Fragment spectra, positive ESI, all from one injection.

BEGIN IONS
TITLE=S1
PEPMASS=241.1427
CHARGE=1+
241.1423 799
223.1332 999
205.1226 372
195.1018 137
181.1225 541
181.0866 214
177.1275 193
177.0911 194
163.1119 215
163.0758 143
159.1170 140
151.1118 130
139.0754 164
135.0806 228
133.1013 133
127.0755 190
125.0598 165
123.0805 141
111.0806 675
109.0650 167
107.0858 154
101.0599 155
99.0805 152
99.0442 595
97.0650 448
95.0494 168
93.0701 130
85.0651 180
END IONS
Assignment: Precursor loses H2O to 223.1332, 2 H2O to 205.1226, C2H4O2 to 181.1225, CH2O2 + H2O to 177.1275. By mass alone: 163.1119 C11H15O+, 151.1118 C10H15O+, 135.0806 C9H11O+, 133.1013 C10H13+, 127.0755 C7H11O2+, 125.0598 C7H9O2+, 123.0805 C8H11O+, 111.0806 C7H11O+, 109.0650 C7H9O+, 107.0858 C8H11+, 101.0599 C5H9O2+, 99.0805 C6H11O+, 99.0442 C5H7O2+, 97.0650 C6H9O+, 95.0494 C6H7O+, 93.0701 C7H9+, 85.0651 C5H9O+. No confident formula. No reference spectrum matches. Eluted at 142 s.

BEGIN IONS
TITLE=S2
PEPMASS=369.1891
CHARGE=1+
369.1887 999 C14H29N2O9+ (precursor)
351.2149 27
351.1788 115
351.1404 15
325.6520 13
311.1456 19 C11H23N2O8+ loss of C3H6O
309.1678 19
309.1337 14
295.1519 13
281.1372 17
207.1383 42 C13H19O2+ loss of CH10N2O7
191.1441 11 C13H19O+ loss of CH10N2O8
189.1274 117 C13H17O+ loss of CH12N2O8
174.1045 57 C12H14O+•
163.1119 17 C11H15O+
161.1326 14 C12H17+
161.0961 19 C11H13O+
151.1116 17 C10H15O+
149.0961 25 C10H13O+
133.1015 19 C10H13+
121.1018 21 C9H13+
109.0648 20 C7H9O+
99.0440 13 C5H7O2+
85.0287 20 C4H5O2+
83.0499 15 C5H7O+
79.0545 10 C6H7+
END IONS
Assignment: Tentative composition C14H29N2O9+. A better scan would help confirm this. Confidence 0.60. Eluted at 143 s.
Structure candidates for C14H28N2O9 [M+H]+, most likely first: NC(=O)NC(=O)OCCOCCOCCOCCOCCOCCO (in silico) 0.11; not listed 0.89

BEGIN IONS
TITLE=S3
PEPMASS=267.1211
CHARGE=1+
267.1207 999 C12H20NaO5+ (precursor)
249.1486 86
249.1114 24
231.1379 34
209.1174 116 C12H17O3+ loss of H3NaO2
207.1385 27
191.1068 60 C12H15O2+ loss of H5NaO3
189.1278 47
173.0963 22 C12H13O+ loss of H7NaO4
167.1068 35 C10H15O2+ loss of C2H5NaO3
163.1121 27 C11H15O+ loss of CH5NaO4
149.0963 43 C10H13O+ loss of C2H7NaO4
145.1014 23 C11H13+ loss of CH7NaO5
141.0915 26 C8H13O2+ loss of C4H7NaO3
139.0755 22 C8H11O2+ loss of C4H9NaO3
135.0803 23 C9H11O+ loss of C3H9NaO4
125.0961 21 C8H13O+ loss of C4H7NaO4
125.0600 35 C7H9O2+ loss of C5H11NaO3
123.0805 54 C8H11O+ loss of C4H9NaO4
119.0854 22 C9H11+ loss of C3H9NaO5
111.0806 33 C7H11O+ loss of C5H9NaO4
109.0650 24 C7H9O+ loss of C5H11NaO4
107.0857 22 C8H11+ loss of C4H9NaO5
99.0442 58 C5H7O2+ loss of C7H13NaO3
97.0651 20 C6H9O+ loss of C6H11NaO4
95.0858 19 C7H11+ loss of C5H9NaO5
93.0701 21 C7H9+ loss of C5H11NaO5
81.0702 20 C6H9+ loss of C6H11NaO5
END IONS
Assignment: C12H20NaO5+; most likely C12H20O5 as [M+Na]+. No structure assigned. Confidence 0.87. Eluted at 138 s.

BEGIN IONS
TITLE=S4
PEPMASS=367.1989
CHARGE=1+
323.1713 69 C14H27O8+ loss of C2H4O
309.1305 42
279.1429 44
261.1343 65 C12H21O6+ loss of C4H10O3
243.1240 47
199.0970 66 C10H15O4+ loss of C6H16O5
185.0820 71 C9H13O4+ loss of C7H18O5
175.0970 73 C8H15O4+ loss of C8H16O5
173.0811 67 C8H13O4+ loss of C8H18O5
155.0704 236 C8H11O3+
153.0551 42 C8H9O3+
151.0970 87 C6H15O4+
137.0602 107 C8H9O2+
133.0863 314 C6H13O3+
131.0708 232 C6H11O3+
129.0546 117 C6H9O3+
125.0599 141 C7H9O2+
113.0598 38
111.0443 663 C6H7O2+
107.0703 69 C4H11O3+
103.0390 42 C4H7O3+
99.0442 474 C5H7O2+
95.0493 78 C6H7O+
89.0599 845 C4H9O2+
87.0443 999 C4H7O2+
85.0286 64 C4H5O2+
83.0495 287 C5H7O+
81.0338 47 C5H5O+
END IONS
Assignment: C16H31O9+; most likely C16H30O9 as [M+H]+. No structure assigned. Confidence 0.75. Eluted at 131 s.
Structure candidates for C16H30O9 [M+H]+, most likely first: OCCOCCOCCOC=COC=COCCOCCOCCO 0.40; OCCOCCOCCOC1COC2C(OCCOCCO)COC12 (in silico) 0.06; not listed 0.54

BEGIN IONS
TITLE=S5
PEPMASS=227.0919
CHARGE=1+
227.0918 158 C11H15O5+ (precursor)
209.1157 41
209.0810 224 C11H13O4+ loss of H2O
181.0497 999 C9H9O4+ loss of C2H6O
179.0703 25
171.0653 31
167.1068 50
167.0704 43 C9H11O3+ loss of C2H4O2
155.0704 590 C8H11O3+ loss of C3H4O2
140.0469 442 C7H8O3+•
123.0442 90 C7H7O2+ loss of C4H8O3
95.0492 35
END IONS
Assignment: Tentatively COc1cc(C(=O)CCO)cc(OC)c1O or a related isomer (C11H14O5, [M+H]+). Class: Organooxygen compounds. Confidence 0.50. Eluted at 139 s.
Structure candidates for C11H14O5 [M+H]+, most likely first: COc1cc(C(=O)CCO)cc(OC)c1O 0.40; not listed 0.60

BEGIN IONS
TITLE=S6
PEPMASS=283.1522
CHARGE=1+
283.1516 999 C13H24NaO5+ (precursor)
265.1414 196 C13H22NaO4+ loss of H2O
247.1327 10
133.0861 5
99.0443 9 C5H7O2+ loss of C8H17NaO3
95.0493 5
89.0609 18
END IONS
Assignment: C13H24NaO5+; most likely C13H24O5 as [M+Na]+. No structure assigned. Confidence 0.81. Eluted at 145 s.

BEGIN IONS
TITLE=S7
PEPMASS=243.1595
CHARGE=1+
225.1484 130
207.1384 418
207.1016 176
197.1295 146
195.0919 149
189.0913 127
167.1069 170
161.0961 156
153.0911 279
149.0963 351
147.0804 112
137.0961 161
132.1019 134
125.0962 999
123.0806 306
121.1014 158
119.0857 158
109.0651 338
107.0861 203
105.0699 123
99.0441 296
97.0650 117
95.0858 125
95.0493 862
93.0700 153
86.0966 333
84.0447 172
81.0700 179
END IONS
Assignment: Precursor loses H2O to 225.1484, 2 H2O to 207.1384. By mass alone: 137.0961 C9H13O+, 125.0962 C8H13O+, 123.0806 C8H11O+, 121.1014 C9H13+, 109.0651 C7H9O+, 107.0861 C8H11+, 99.0441 C5H7O2+, 97.0650 C6H9O+, 95.0858 C7H11+, 95.0493 C6H7O+, 93.0700 C7H9+, 86.0966 C5H12N+, 81.0700 C6H9+. Possible markers: 86.0966 (leucine or isoleucine immonium). No confident formula. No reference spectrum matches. Eluted at 147 s.

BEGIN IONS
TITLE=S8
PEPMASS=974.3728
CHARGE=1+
347.1338 22
317.1230 39
311.1111 20
299.1133 30
281.1025 147 C14H17O6+
263.0920 87 C14H15O5+
251.0916 65 C13H15O5+
227.0919 137 C11H15O5+
221.0817 27
209.0810 201 C11H13O4+
197.0811 96 C10H13O4+
194.0577 111 C10H10O4+•
185.0812 999 C9H13O4+
178.0630 22
170.0576 40
167.0703 65 C9H11O3+
154.0627 21
153.0549 149 C8H9O3+
133.0496 65 C5H9O4+
125.0600 24
115.0392 91 C5H7O3+
97.0285 55 C5H5O2+
87.0443 36
85.0286 24
END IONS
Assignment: Tentative composition C40H64NO26+. Confidence 0.67. Eluted at 129 s.

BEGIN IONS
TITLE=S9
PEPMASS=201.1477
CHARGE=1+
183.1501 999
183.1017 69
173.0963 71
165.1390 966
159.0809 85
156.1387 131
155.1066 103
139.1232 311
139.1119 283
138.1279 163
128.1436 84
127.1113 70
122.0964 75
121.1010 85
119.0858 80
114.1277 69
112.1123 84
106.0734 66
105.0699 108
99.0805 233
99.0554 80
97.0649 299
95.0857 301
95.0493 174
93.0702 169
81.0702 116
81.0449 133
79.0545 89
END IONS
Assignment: C11H21O3+; most likely C11H20O3 as [M+H]+. No structure assigned. Eluted at 135 s.

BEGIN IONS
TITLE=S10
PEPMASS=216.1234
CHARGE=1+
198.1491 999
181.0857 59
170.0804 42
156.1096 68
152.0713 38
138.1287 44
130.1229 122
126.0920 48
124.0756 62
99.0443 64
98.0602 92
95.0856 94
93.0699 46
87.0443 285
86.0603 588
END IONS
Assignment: Ion formula C10H18NO4+; adduct and structure open. Eluted at 130 s.

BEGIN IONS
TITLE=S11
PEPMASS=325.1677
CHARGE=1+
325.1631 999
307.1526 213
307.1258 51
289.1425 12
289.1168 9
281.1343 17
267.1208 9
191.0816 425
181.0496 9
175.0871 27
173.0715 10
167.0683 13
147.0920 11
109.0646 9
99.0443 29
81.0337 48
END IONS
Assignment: By mass alone: 99.0443 C5H7O2+, 81.0337 C5H5O+. No confident formula. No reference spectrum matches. Eluted at 144 s.

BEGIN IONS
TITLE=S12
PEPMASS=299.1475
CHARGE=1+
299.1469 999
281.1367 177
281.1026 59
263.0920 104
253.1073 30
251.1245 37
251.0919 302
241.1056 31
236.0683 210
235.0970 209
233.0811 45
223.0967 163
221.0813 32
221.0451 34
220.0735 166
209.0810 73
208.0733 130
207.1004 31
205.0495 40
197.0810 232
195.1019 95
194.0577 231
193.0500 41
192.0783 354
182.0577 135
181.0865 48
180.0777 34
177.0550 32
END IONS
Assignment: Ion formula C13H24NaO6+; adduct and structure open. A better scan would help confirm this. Eluted at 126 s.

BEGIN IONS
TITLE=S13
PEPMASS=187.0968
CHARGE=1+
187.0965 741 C9H15O4+ (precursor)
172.0889 35
169.1021 56
169.0871 47 C9H13O3+ loss of H2O
159.1171 111
159.0804 151
154.0780 26
145.1012 144
145.0653 28
143.0703 50 C7H11O3+ loss of C2H4O
141.0911 84 C8H13O2+ loss of CH2O2
141.0706 32
131.0855 79
127.0755 394 C7H11O2+ loss of C2H4O2
123.0806 125 C8H11O+ loss of CH2O2 + H2O
117.0702 42
115.0755 366 C6H11O2+ loss of C3H4O2
113.0598 76 C6H9O2+ loss of C3H6O2
109.0648 28
99.0805 51 C6H11O+ loss of C3H4O3
99.0442 999 C5H7O2+ loss of C4H8O2
97.0649 127 C6H9O+ loss of C3H6O3
95.0856 57 C7H11+ loss of C2H4O4
95.0494 31
85.0649 32
83.0495 45 C5H7O+ loss of C4H8O3
81.0701 73 C6H9+ loss of C3H6O4
79.0544 43 C6H7+ loss of C3H8O4
END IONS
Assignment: C9H15O4+; most likely C9H14O4 as [M+H]+. No structure assigned. Confidence 0.77. Eluted at 145 s.

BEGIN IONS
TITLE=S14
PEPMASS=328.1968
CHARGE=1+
311.1708 80 C13H27O8+ loss of NH3
310.1697 26
283.1754 444 C12H27O7+ loss of CH3NO
239.1499 26
205.1072 35
195.1232 30
177.1123 175 C8H17O4+ loss of C5H13NO4
133.0860 526 C6H13O3+ loss of C7H17NO5
89.0598 999 C4H9O2+
87.0441 25
END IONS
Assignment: Likely O=COCCOCCOCCOCCOCCOCCO (C13H26O8, [M+NH4]+). Confidence 0.73. Eluted at 144 s.
Structure candidates for C13H26O8 [M+NH4]+, most likely first: O=COCCOCCOCCOCCOCCOCCO 0.73; not listed 0.27

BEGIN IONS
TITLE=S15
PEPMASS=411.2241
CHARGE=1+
367.1978 26
330.1063 37
323.1721 24
305.1601 44 C14H25O7+ loss of C4H10O3
287.1501 24
261.1324 53
243.1228 60
199.0966 60 C10H15O4+
177.1124 32
175.0967 93 C8H15O4+
173.0809 54 C8H13O4+
155.0704 220 C8H11O3+
151.0969 100 C6H15O4+
137.0598 49 C8H9O2+
133.0860 414 C6H13O3+
131.0705 162 C6H11O3+
129.0546 64 C6H9O3+
125.0599 160 C7H9O2+
113.0600 46 C6H9O2+
111.0442 547 C6H7O2+
107.0704 52 C4H11O3+
99.0442 484 C5H7O2+
95.0491 57 C6H7O+
89.0599 999 C4H9O2+
87.0443 872 C4H7O2+
85.0287 49 C4H5O2+
83.0494 292 C5H7O+
81.0338 69 C5H5O+
END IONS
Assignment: C18H35O10+; most likely C18H34O10 as [M+H]+. No structure assigned. Confidence 0.87. Eluted at 144 s.
Structure candidates for C18H34O10 [M+H]+, most likely first: OCCOCCOCCOC1COC2C(OCCOCCOCCO)COC12 (in silico) 0.10; not listed 0.90

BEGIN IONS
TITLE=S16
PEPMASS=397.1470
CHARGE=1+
397.1471 999 C17H26NaO9+ (precursor)
367.1358 13 C16H24NaO8+ loss of CH2O
366.1294 10
235.0947 135 C11H16NaO4+ loss of C6H10O5
234.0867 141 C11H15NaO4+•
219.0629 16 C10H12NaO4+ loss of C7H14O5
189.0516 6 C9H10NaO3+
185.0421 41 C6H10NaO5+
END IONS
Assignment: Tentatively Dihydrosyringin, COc1cc(CCCO)cc(OC)c1OC1OC(CO)C(O)C(O)C1O or a related isomer (C17H26O9, [M+Na]+). Confidence 0.54. Eluted at 125 s.
Structure candidates for C17H26O9 [M+Na]+, most likely first: Dihydrosyringin, COc1cc(CCCO)cc(OC)c1OC1OC(CO)C(O)C(O)C1O 0.54; not listed 0.46

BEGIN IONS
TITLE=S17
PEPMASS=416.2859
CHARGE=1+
416.2848 110 C18H42NO9+ (precursor)
371.2283 559 C16H35O9+ loss of C2H7N
327.2010 37
285.2737 28
283.1772 57
238.0009 23
220.2769 24
180.8174 28
177.1125 273 C8H17O4+
161.0452 27
157.1120 26
133.0860 693 C6H13O3+
131.0706 29
130.1221 48
114.0917 30
103.0391 124 C4H7O3+
99.0437 28
89.0599 999 C4H9O2+
87.0441 87 C4H7O2+
END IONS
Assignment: C18H42NO9+; most likely C18H38O9 as [M+NH4]+. No structure assigned. Confidence 0.83. Eluted at 146 s.
Structure candidates for C18H38O9 [M+NH4]+, most likely first: 3,6,9,12,15,18,21,24-octaoxahexacosan-1-ol, CCOCCOCCOCCOCCOCCOCCOCCOCCO 0.41; not listed 0.59

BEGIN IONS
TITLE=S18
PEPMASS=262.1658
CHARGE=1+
262.1663 280 C12H24NO5+ (precursor)
247.0660 43
245.1405 37
244.1912 322
244.1544 73 C12H22NO4+ loss of H2O
227.1277 61 C12H19O4+ loss of H2O + NH3
226.1447 246 C12H20NO3+ loss of 2 H2O
209.1173 97 C12H17O3+ loss of 2 H2O + NH3
208.1338 39
202.1437 155 C10H20NO3+ loss of C2H4O2
191.1067 62 C12H15O2+ loss of H9NO3
184.1335 999 C10H18NO2+ loss of C2H6O3
182.1543 214 C11H20NO+ loss of CH4O4
173.0970 37
172.1333 61 C9H18NO2+ loss of C3H6O3
167.1069 75 C10H15O2+ loss of C2H9NO3
166.1227 127 C10H16NO+ loss of C2H8O4
163.1125 63 C11H15O+ loss of CH9NO4
138.1280 75 C9H16N+ loss of C3H8O5
121.1011 46 C9H13+ loss of C3H11NO5
106.0863 36
103.0393 260 C4H7O3+ loss of C8H17NO2
102.0913 38
93.0700 37
88.0757 85 C4H10NO+ loss of C8H14O4
88.0396 90 C3H6NO2+ loss of C9H18O3
86.0602 53 C4H8NO+ loss of C8H16O4
81.0703 96 C6H9+ loss of C6H15NO5
END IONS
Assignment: C12H24NO5+; most likely C12H23NO5 as [M+H]+. No structure assigned. Confidence 0.88. Eluted at 130 s.

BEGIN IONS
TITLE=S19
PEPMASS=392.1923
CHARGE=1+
213.1124 800 C11H17O4+ loss of C6H13NO5
195.1016 452 C11H15O3+ loss of C6H15NO6
193.7806 35
184.0734 118 C9H12O4+•
180.0767 36
167.0704 999 C9H11O3+
163.0757 548 C10H11O2+
150.0268 55
149.0237 52 C8H5O3+
135.0806 108 C9H11O+
107.0494 155 C7H7O+
104.1073 36
85.0285 32
END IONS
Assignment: Tentatively Dihydrosyringin, COc1cc(CCCO)cc(OC)c1OC1OC(CO)C(O)C(O)C1O or a related isomer (C17H26O9, [M+NH4]+). Class: Organooxygen compounds. Confidence 0.60. Eluted at 130 s.
Structure candidates for C17H26O9 [M+NH4]+, most likely first: Dihydrosyringin, COc1cc(CCCO)cc(OC)c1OC1OC(CO)C(O)C(O)C1O 0.60; not listed 0.40

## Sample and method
Study organism: Homo sapiens
MS platform: Q Exactive
Extract: ethanol
Material: surface swab
Setting: house
Project: Homechem LCMS data
Tags: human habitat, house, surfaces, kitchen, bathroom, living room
